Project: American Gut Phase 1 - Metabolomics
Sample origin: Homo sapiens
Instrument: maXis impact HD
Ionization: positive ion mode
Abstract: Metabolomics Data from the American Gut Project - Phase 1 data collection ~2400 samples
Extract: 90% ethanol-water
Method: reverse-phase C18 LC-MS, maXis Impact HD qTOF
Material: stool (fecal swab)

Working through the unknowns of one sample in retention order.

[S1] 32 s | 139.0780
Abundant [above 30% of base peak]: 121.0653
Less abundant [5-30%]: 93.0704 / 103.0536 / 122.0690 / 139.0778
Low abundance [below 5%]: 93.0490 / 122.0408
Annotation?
Not annotated.

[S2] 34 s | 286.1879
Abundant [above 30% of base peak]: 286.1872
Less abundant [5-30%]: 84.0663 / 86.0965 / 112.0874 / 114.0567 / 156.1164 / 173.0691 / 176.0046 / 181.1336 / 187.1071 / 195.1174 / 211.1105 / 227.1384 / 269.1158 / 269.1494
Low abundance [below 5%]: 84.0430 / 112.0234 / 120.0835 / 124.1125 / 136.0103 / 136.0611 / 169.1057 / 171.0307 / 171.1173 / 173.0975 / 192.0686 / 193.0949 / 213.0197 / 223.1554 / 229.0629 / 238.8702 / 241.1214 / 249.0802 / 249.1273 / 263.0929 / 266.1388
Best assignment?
Low-mass fragments fit 124.1125 C8H14N+, 86.0965 C5H12N+. Possible markers: 86.0965 (leucine or isoleucine immonium).

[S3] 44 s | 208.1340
Abundant [above 30% of base peak]: 121.0657 [C8H9O+ (C4H9NO lost)] / 208.1340 [C12H18NO2+ precursor]
Less abundant [5-30%]: 88.0762 [C4H10NO+ (C8H8O lost)] / 122.0681
Low abundance [below 5%]: 195.0590
What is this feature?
Composition C12H18NO2+; not identified further. This scan alone may not settle the call. Estimated probability 0.98.

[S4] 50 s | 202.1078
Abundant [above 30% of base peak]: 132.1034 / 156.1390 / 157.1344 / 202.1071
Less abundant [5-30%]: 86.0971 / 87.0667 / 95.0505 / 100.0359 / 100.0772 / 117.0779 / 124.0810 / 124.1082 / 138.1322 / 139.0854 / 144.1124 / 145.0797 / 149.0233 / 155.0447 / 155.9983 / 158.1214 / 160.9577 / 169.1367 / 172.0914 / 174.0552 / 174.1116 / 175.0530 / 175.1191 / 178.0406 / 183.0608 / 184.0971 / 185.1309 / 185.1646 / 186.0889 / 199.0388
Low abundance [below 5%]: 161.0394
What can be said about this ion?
Ion formula probably C9H16NO4+. This scan alone may not settle the call.

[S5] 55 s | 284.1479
Abundant [above 30% of base peak]: 121.0654 [C8H9O+ (C6H13NO4 lost)] / 266.1389 [C14H20NO4+ (H2O lost)] / 267.1404 / 284.1497 [C14H22NO5+ precursor]
Less abundant [5-30%]: 89.0616 / 93.0691 [C7H9+ (C7H13NO5 lost)] / 96.0421 / 105.0716 / 120.0802 [C8H10N+ (C6H12O5 lost)] / 124.0941 / 125.0702 / 129.0730 / 138.0377 / 146.0839 / 148.0920 / 156.0708 / 158.0949 / 161.0671 / 182.0807 [C9H12NO3+ (C5H10O2 lost)] / 188.0710 [C11H10NO2+ (C3H12O3 lost)] / 195.1264 / 211.1061 / 225.9447 / 237.0863 / 242.0854 / 250.1298 / 265.2500 / 267.1798 / 268.1696 / 281.0630 / 282.0992
Low abundance [below 5%]: 139.0956 / 141.1016 / 222.0706 / 247.0878 / 253.1021
What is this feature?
Ion formula probably C14H22NO5+. This scan alone may not settle the call. Estimated probability 0.77.

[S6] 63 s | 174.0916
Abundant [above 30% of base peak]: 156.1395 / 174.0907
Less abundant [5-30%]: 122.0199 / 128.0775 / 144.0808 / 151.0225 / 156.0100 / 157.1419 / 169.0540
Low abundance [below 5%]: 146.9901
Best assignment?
Ion formula probably C11H12NO+. This scan alone may not settle the call.

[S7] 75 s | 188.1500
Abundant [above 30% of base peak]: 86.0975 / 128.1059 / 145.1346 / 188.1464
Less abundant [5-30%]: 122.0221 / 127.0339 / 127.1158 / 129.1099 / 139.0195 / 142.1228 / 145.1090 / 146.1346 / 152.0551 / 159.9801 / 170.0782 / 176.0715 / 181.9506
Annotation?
Low-mass fragments fit 145.1346 C7H17N2O+.

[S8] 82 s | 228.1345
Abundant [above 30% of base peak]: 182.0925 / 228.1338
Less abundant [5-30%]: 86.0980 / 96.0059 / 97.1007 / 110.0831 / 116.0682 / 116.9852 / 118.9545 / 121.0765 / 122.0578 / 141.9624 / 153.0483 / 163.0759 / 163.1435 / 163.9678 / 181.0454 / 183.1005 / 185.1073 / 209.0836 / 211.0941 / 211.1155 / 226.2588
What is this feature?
Ion formula probably C10H18N3O3+. Another ion of the same compound would help confirm this.
